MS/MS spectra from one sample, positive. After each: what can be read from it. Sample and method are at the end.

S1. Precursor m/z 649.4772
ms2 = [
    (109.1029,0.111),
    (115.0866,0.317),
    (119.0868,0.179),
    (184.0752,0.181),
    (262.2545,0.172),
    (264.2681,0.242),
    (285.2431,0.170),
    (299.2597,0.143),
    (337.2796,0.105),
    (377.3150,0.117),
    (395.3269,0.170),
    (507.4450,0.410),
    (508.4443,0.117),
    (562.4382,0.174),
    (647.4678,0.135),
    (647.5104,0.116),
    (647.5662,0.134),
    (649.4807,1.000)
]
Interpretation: Small ions: 115.0866 C5H11N2O+. It comes off at 9.8 min.

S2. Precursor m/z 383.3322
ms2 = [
    (93.0721,0.101),
    (95.0853,0.169,"C7H11+"),
    (97.0651,0.151,"C6H9O+"),
    (107.0857,0.119,"C8H11+"),
    (109.1006,0.101,"C8H13+"),
    (119.0859,0.097,"C9H11+"),
    (121.1017,0.156,"C9H13+"),
    (135.1166,0.160,"C10H15+"),
    (149.0974,0.163,"C10H13O+"),
    (149.1334,0.183,"C11H17+"),
    (157.1010,0.094,"C12H13+"),
    (161.0968,0.296,"C11H13O+"),
    (163.1125,0.204,"C11H15O+"),
    (163.1493,0.077,"C12H19+"),
    (175.1137,0.372),
    (247.2437,0.457,"C18H31+"),
    (364.2658,0.085),
    (383.3329,1.000,"C27H43O+ precursor")
]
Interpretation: Tentatively CC(C)CCCC(C)C1CCC2C3=CC=C4CC(=O)CCC4(C)C3CCC21C (C27H42O, [M+H]+). Class: Steroids and steroid derivatives. It comes off at 10.0 min.
Candidates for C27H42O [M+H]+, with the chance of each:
CC(C)CCCC(C)C1CCC2C3=CC=C4CC(=O)CCC4(C)C3CCC21C, p=0.63
3,5-cholestadien-7-one, CC(C)CCCC(C)C1CCC2C3C(=O)C=C4C=CCCC4(C)C3CCC12C, p=0.10
other, p=0.27

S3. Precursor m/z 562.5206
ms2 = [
    (280.2635,0.047,"C18H34NO+"),
    (281.2961,0.162),
    (282.2806,0.950,"C18H36NO+"),
    (283.2831,0.104),
    (299.3068,0.208),
    (309.3269,0.154),
    (310.3121,1.000,"C20H40NO+"),
    (311.3162,0.121),
    (327.3378,0.204),
    (547.4698,0.034),
    (559.5230,0.055),
    (560.5237,0.032)
]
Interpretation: Best ion formula, uncertain: C36H68NO3+. Another ion of the same compound would help confirm this. It comes off at 9.8 min.

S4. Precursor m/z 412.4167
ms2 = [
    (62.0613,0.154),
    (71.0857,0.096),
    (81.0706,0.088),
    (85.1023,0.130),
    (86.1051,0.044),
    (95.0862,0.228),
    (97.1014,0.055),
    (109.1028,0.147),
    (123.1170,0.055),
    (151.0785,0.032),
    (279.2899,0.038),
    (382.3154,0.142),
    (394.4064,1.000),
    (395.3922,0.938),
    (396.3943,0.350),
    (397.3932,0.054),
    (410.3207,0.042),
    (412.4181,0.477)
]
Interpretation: Losses from the precursor: H2O to 394.4064. Small ions: 123.1170 C9H15+, 97.1014 C7H13+, 95.0862 C7H11+, 81.0706 C6H9+, 71.0857 C5H11+. It comes off at 10.1 min.

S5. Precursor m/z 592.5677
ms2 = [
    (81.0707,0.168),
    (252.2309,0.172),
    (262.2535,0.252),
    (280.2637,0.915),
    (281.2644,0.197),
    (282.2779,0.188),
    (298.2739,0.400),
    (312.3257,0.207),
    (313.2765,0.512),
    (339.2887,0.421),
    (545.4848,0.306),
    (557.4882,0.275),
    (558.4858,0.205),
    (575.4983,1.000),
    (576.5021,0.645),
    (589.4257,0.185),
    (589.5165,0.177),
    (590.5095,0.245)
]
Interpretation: Best ion formula, uncertain: C38H74NO3+. It comes off at 11.0 min.

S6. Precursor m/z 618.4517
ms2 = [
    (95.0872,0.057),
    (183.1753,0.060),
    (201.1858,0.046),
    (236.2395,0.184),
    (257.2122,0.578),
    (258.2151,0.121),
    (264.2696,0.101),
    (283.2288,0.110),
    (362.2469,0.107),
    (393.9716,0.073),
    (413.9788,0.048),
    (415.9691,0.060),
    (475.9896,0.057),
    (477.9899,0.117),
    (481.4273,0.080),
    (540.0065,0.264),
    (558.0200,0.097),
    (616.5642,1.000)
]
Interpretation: Best ion formula, uncertain: C33H65NO7P+. It comes off at 9.4 min.

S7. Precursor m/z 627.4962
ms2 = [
    (106.0505,0.167,"C3H8NO3+"),
    (115.0872,0.931,"C5H11N2O+"),
    (145.0615,0.595,"C5H9N2O3+"),
    (223.2058,0.180,"C15H27O+"),
    (237.2221,1.000,"C16H29O+"),
    (264.2691,0.207,"C18H34N+"),
    (266.2484,0.259,"C17H32NO+"),
    (294.2419,0.301),
    (312.2542,0.190,"C18H34NO3+"),
    (351.3028,0.459,"C21H39N2O2+"),
    (352.2876,0.250),
    (369.3104,0.440,"C21H41N2O3+"),
    (381.2745,0.277,"C21H37N2O4+"),
    (624.0292,0.168),
    (624.4747,0.168),
    (624.5270,0.224),
    (624.5936,0.216),
    (625.5528,0.600)
]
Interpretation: Tentatively CCCCCCCCCCCCCCCCCC(=O)OC(CCCCC)CCCCCC(=O)NCC(=O)NC(CO)C(=O)O or a related isomer (C35H66N2O7, [M+H]+). Class: Carboxylic acids and derivatives. This scan alone may not settle the call. It comes off at 9.8 min.

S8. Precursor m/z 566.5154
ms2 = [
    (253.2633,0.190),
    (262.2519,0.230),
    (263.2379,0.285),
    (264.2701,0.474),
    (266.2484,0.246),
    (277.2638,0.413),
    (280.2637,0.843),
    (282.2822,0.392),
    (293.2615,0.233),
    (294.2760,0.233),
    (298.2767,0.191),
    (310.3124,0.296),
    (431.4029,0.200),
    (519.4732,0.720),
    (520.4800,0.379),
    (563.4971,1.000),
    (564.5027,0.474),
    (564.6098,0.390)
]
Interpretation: Best ion formula, uncertain: C35H68NO4+. It comes off at 9.7 min.

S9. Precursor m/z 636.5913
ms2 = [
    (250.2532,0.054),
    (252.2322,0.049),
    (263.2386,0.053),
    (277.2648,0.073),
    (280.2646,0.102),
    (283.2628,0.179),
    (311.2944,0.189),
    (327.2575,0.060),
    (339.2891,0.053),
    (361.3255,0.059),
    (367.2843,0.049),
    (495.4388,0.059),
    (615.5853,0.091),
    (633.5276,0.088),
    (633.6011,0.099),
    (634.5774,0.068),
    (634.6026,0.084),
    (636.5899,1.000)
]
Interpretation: Ranked ion formulas (unconfirmed): C40H78NO4+, score 0.28. It comes off at 11.2 min.

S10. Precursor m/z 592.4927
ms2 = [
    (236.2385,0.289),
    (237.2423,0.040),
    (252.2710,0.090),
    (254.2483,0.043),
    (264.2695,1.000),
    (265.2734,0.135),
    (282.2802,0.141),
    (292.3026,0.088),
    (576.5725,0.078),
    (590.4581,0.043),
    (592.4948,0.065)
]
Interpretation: Ranked ion formulas (unconfirmed): C36H66NO5+, score 0.24. It comes off at 9.4 min.

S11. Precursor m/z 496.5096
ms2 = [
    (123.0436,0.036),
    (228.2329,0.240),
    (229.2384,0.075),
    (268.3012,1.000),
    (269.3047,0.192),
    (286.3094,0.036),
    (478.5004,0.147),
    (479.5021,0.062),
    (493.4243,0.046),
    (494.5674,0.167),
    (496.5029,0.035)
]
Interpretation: Ranked ion formulas (unconfirmed): C32H66NO2+, score 0.90. Top candidate: [M+H]+ of C32H65NO2. Assuming C32H66NO2+: main product ions: 478.5004 C32H64NO+, 268.3012 C18H38N+, 228.2329 C14H30NO+. Losses from the precursor: H2O to 478.5004. It comes off at 10.9 min.

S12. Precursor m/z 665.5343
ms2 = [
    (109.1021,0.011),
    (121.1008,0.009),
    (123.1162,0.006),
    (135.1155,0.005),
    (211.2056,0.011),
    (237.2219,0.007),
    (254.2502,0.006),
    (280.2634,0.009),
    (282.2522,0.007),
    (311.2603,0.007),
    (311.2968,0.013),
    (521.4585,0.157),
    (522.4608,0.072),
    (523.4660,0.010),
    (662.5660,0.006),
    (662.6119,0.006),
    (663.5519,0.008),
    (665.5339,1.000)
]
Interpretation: Small ions: 121.1008 C9H13+, 109.1021 C8H13+. It comes off at 10.9 min.

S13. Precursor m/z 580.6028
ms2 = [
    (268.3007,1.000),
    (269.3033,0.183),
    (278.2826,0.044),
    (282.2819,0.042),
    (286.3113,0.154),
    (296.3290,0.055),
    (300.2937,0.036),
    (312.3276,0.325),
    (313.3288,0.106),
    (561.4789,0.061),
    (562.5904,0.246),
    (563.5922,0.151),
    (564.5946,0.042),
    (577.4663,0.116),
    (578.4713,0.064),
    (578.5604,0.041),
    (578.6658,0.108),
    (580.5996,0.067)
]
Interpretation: Ranked ion formulas (unconfirmed): C38H78NO2+, score 0.89. Top candidate: [M+H]+ of C38H77NO2. Assuming C38H78NO2+: assigned ions: 312.3276 C20H42NO+, 286.3113 C18H40NO+, 268.3007 C18H38N+. It comes off at 11.6 min.

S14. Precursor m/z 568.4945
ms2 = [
    (76.0397,0.167,"C2H6NO2+"),
    (95.0864,0.145,"C7H11+"),
    (97.1015,0.085,"C7H13+"),
    (109.1014,0.103,"C8H13+"),
    (111.1171,0.080,"C8H15+"),
    (121.1019,0.174,"C9H13+"),
    (135.1173,0.180,"C10H15+"),
    (137.1330,0.083,"C10H17+"),
    (233.2262,0.275,"C17H29+"),
    (251.2385,0.263,"C17H31O+"),
    (266.2854,0.124,"C18H36N+"),
    (280.2671,0.130),
    (282.2809,0.129,"C18H36NO+"),
    (284.2962,0.236,"C18H38NO+"),
    (326.2697,1.000,"C19H36NO3+"),
    (327.2732,0.198),
    (344.2801,0.222,"C19H38NO4+"),
    (552.5362,0.232)
]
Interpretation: Tentatively CC(C)CCCCCCCCCCCC(=O)OC(CCCCCCCCCCCC(C)C)CC(=O)NCC(=O)O or a related isomer (C34H65NO5, [M+H]+). It comes off at 10.5 min.
Candidates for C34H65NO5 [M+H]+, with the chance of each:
CC(C)CCCCCCCCCCCC(=O)OC(CCCCCCCCCCCC(C)C)CC(=O)NCC(=O)O, p=0.41
other, p=0.59

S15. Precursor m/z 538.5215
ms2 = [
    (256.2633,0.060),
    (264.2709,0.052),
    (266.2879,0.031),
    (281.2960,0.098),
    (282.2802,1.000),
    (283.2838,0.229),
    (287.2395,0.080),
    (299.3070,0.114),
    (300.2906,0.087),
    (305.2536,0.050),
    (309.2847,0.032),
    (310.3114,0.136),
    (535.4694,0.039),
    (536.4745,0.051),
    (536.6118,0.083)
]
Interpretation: Ranked ion formulas (unconfirmed): C34H68NO3+, score 0.45. It comes off at 11.7 min.

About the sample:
Organism: Homo sapiens
Acquired on: maXis
Run details: extract: methanol; treatment: before tooth brushing; material: saliva; time: time point 1
Dataset: SEED - Saliva Metabolomics
